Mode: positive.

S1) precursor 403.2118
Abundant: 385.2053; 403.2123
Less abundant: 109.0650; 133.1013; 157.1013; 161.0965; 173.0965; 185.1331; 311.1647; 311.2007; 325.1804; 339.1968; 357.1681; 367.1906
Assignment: The ion is C23H31O6+. (p = 0.97). Observed at 495 s.
Possible structures for C23H30O6 [M+H]+ (probability): CC12CCC3C(CCC4(O)CC(=O)CCC34C=O)C1(O)CCC2C1=CC(=O)OC1, p=0.15 | CC12CCC3C(CC=C4CC(O)C(O)CC43C=O)C1(O)CCC2C1=CC(=O)OC1, p=0.05 | something else, p=0.80
Peak assignments: 109.0650 C7H9O+ | 133.1013 C10H13+ | 157.1013 C12H13+ | 161.0965 C11H13O+ | 173.0965 C12H13O+ | 185.1331 C14H17+ | 311.1647 C20H23O3+ | 311.2007 C21H27O2+ | 325.1804 C21H25O3+ | 339.1968 C22H27O3+ | 367.1906 C23H27O4+ | 403.2123 C23H31O6+ (precursor)

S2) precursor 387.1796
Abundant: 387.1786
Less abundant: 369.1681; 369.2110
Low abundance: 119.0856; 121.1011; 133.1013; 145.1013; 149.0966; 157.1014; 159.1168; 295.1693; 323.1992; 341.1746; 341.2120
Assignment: Ion formula probably C22H27O6+. (p = 0.57). Observed at 496 s.
Peak assignments: 119.0856 C9H11+ | 121.1011 C9H13+ | 133.1013 C10H13+ | 145.1013 C11H13+ | 149.0966 C10H13O+ | 157.1014 C12H13+ | 159.1168 C12H15+ | 295.1693 C20H23O2+ | 341.1746 C21H25O4+ | 387.1786 C22H27O6+ (precursor)

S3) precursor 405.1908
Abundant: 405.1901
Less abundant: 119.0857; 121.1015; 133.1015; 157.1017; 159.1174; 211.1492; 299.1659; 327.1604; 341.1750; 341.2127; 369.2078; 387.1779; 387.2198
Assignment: The ion is C22H29O7+. (p = 0.93). Observed at 496 s.
Peak assignments: 119.0857 C9H11+ | 121.1015 C9H13+ | 133.1015 C10H13+ | 157.1017 C12H13+ | 159.1174 C12H15+ | 211.1492 C16H19+ | 327.1604 C20H23O4+ | 341.1750 C21H25O4+ | 405.1901 C22H29O7+ (precursor)

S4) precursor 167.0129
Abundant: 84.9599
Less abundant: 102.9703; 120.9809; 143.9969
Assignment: Reads as inorganic or metal-containing ion. (p = 0.80). Observed at 500 s.

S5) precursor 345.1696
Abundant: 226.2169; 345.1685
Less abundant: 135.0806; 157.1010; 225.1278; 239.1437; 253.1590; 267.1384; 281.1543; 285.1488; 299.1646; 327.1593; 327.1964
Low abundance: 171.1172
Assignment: The ion is C20H25O5+. Observed at 501 s.

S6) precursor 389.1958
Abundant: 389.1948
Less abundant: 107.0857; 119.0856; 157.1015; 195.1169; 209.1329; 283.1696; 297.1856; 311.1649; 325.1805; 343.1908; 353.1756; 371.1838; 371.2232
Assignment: The ion is C22H29O6+. (p = 1.00). Observed at 501 s.
Peak assignments: 107.0857 C8H11+ | 119.0856 C9H11+ | 157.1015 C12H13+ | 195.1169 C15H15+ | 209.1329 C16H17+ | 283.1696 C19H23O2+ | 297.1856 C20H25O2+ | 311.1649 C20H23O3+ | 325.1805 C21H25O3+ | 343.1908 C21H27O4+ | 353.1756 C22H25O4+ | 389.1948 C22H29O6+ (precursor)

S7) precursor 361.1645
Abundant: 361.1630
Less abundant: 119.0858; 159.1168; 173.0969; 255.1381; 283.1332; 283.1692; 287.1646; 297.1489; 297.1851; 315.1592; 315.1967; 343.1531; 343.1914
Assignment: Ion C20H25O6+, likely [M+H]+ of C20H24O6; structure open. (p = 0.81). Observed at 502 s.
Peak assignments: 119.0858 C9H11+ | 159.1168 C12H15+ | 173.0969 C12H13O+ | 255.1381 C17H19O2+ | 283.1332 C18H19O3+ | 283.1692 C19H23O2+ | 287.1646 C18H23O3+ | 297.1489 C19H21O3+ | 315.1592 C19H23O4+ | 361.1630 C20H25O6+ (precursor)

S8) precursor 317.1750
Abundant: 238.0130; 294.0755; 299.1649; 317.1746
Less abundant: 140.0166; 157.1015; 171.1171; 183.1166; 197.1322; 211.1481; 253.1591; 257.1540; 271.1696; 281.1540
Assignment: The ion is C19H25O4+. (p = 1.00). Observed at 503 s.
Peak assignments: 157.1015 C12H13+ | 171.1171 C13H15+ | 183.1166 C14H15+ | 197.1322 C15H17+ | 211.1481 C16H19+ | 253.1591 C18H21O+ | 257.1540 C17H21O2+ | 271.1696 C18H23O2+ | 281.1540 C19H21O2+ | 299.1649 C19H23O3+ | 317.1746 C19H25O4+ (precursor)

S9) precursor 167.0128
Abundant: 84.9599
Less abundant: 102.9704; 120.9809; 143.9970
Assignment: Reads as inorganic or metal-containing ion. (p = 0.80). Observed at 507 s.

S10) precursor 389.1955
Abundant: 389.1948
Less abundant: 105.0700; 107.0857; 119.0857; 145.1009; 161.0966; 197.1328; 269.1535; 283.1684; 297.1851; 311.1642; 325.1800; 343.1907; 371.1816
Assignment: Ion C22H29O6+, likely [M+H]+ of C22H28O6; structure open. (p = 0.84). Observed at 508 s.
Possible structures for C22H28O6 [M+H]+ (probability): Quassin, COC1=CC(C)C2CC3OC(=O)CC4C(C)=C(OC)C(=O)C(C2(C)C1=O)C34C, p=0.45 | COC1=CC(C)C2CC3OC(=O)C=C4C(C)C5OCOC5C(C43C)C2(C)C1=O, p=0.13 | COC(=O)C1CC(C)C(=O)C2C1(C)CCC1C(=O)OC(c3ccoc3)CC12C, p=0.06 | something else, p=0.36
Peak assignments: 105.0700 C8H9+ | 107.0857 C8H11+ | 119.0857 C9H11+ | 145.1009 C11H13+ | 161.0966 C11H13O+ | 197.1328 C15H17+ | 269.1535 C18H21O2+ | 297.1851 C20H25O2+ | 311.1642 C20H23O3+ | 325.1800 C21H25O3+ | 343.1907 C21H27O4+ | 389.1948 C22H29O6+ (precursor)

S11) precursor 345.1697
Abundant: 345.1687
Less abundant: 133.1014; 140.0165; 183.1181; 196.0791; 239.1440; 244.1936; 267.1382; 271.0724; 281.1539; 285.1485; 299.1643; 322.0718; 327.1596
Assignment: The ion is C20H25O5+. (p = 1.00). Observed at 509 s.
Peak assignments: 133.1014 C10H13+ | 239.1440 C17H19O+ | 267.1382 C18H19O2+ | 281.1539 C19H21O2+ | 285.1485 C18H21O3+ | 299.1643 C19H23O3+ | 327.1596 C20H23O4+ | 345.1687 C20H25O5+ (precursor)

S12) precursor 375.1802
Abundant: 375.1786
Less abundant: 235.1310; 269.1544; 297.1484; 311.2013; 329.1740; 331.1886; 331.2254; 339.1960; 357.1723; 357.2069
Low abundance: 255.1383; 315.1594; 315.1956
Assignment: Ion formula probably C21H27O6+. (p = 0.84). Observed at 510 s.
Peak assignments: 255.1383 C17H19O2+ | 269.1544 C18H21O2+ | 297.1484 C19H21O3+ | 315.1594 C19H23O4+ | 375.1786 C21H27O6+ (precursor)

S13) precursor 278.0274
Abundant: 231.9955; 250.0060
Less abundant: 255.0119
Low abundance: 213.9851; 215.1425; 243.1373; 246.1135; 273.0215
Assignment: Reads as metal adduct ion. (p = 0.59). Observed at 511 s.

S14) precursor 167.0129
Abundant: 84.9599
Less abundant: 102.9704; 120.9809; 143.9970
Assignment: Reads as inorganic or metal-containing ion. (p = 0.80). Observed at 512 s.

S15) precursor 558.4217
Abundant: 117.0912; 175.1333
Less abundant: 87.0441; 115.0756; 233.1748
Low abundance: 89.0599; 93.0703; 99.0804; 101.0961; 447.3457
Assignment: [M+NH4]+ of C27H56O10; best candidate, uncertain: PPG (9), CC(O)COC(C)COC(C)COC(C)COC(C)COC(C)COC(C)COC(C)COC(C)CO. Likely class: Organooxygen compounds. (p = 0.65). Observed at 514 s.
Possible structures for C27H56O10 [M+NH4]+ (probability): PPG (9), CC(O)COC(C)COC(C)COC(C)COC(C)COC(C)COC(C)COC(C)COC(C)CO, p=0.65 | something else, p=0.35
Peak assignments: 87.0441 C4H7O2+ | 89.0599 C4H9O2+ | 93.0703 C7H9+ | 99.0804 C6H11O+ | 101.0961 C6H13O+ | 115.0756 C6H11O2+ | 117.0912 C6H13O2+ | 175.1333 C9H19O3+ | 233.1748 C12H25O4+

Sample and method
Source given for the study: environmental samples
Acquired on: Q Exactive
Extract: solid phase extraction (PPL), methanol
Material: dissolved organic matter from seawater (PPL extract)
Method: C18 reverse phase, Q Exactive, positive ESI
Dataset: Lab ETNP 2017 and 2018
